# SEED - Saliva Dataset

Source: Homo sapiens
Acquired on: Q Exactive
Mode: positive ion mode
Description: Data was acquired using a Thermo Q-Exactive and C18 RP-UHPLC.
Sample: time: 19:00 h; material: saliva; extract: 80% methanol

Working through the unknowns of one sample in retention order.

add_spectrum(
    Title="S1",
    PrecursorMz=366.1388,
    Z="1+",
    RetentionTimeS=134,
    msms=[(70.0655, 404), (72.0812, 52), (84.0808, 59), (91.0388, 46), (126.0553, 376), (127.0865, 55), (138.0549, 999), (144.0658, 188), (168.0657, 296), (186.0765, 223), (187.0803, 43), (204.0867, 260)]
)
[M+H-H2O]+ of C14H25NO11; a weak lead is Gal.beta.1-4GlcNAc, CC(=O)NC1C(O)OC(CO)C(OC2OC(CO)C(O)C(O)C2O)C1O or something close to it. Confidence 0.64.
Ranked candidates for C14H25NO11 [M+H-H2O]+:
- 0.64 Gal.beta.1-4GlcNAc, CC(=O)NC1C(O)OC(CO)C(OC2OC(CO)C(O)C(O)C2O)C1O
- 0.06 Glycan Lacto-N-biose, CC(=O)NC1C(O)OC(CO)C(O)C1OC1OC(CO)C(O)C(O)C1O
- 0.30 other
Peak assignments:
- 70.0655 = C4H8N+
- 72.0812 = C4H10N+
- 84.0808 = C5H10N+
- 91.0388 = C3H7O3+
- 126.0553 = C6H8NO2+
- 138.0549 = C7H8NO2+
- 144.0658 = C6H10NO3+
- 168.0657 = C8H10NO3+ loss of C6H14O7
- 186.0765 = C8H12NO4+ loss of C6H12O6
- 204.0867 = C8H14NO5+ loss of C6H10O5

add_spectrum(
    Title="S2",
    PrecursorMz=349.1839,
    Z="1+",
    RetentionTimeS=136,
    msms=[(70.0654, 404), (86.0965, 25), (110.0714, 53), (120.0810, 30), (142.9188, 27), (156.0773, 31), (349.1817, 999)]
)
Fragments with one fitting formula: 120.0810 C8H10N+, 110.0714 C5H8N3+, 86.0965 C5H12N+, 70.0654 C4H8N+. Possible markers: 70.0654 (proline immonium).

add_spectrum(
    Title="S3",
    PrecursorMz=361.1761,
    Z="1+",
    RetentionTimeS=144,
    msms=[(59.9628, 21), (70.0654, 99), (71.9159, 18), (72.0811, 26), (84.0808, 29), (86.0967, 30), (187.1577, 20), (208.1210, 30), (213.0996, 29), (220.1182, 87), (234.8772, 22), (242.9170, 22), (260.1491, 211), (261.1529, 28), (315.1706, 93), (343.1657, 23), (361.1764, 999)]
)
C19H25N2O5+; most likely C19H24N2O5 as [M+H]+. No structure assigned. Confidence 0.76.
Peak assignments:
- 70.0654 = C4H8N+
- 72.0811 = C4H10N+
- 84.0808 = C5H10N+
- 86.0967 = C5H12N+
- 208.1210 = C11H16N2O2+•
- 213.0996 = C10H15NO4+•
- 220.1182 = C9H18NO5+ loss of C10H7N
- 315.1706 = C18H23N2O3+ loss of CH2O2
- 343.1657 = C19H23N2O4+ loss of H2O
- 361.1764 = C19H25N2O5+ (precursor)
